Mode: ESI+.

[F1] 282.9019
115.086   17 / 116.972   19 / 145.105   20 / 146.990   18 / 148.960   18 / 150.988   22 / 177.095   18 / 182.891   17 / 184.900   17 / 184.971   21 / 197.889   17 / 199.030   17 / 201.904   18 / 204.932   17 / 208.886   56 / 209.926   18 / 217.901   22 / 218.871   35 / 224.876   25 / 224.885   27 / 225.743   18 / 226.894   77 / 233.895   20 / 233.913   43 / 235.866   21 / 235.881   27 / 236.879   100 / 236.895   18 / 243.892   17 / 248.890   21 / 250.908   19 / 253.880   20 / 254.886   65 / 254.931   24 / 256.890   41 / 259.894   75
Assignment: Precursor loses CH2O2 to 236.895. No confident formula. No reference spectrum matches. Observed at 17.1 min.
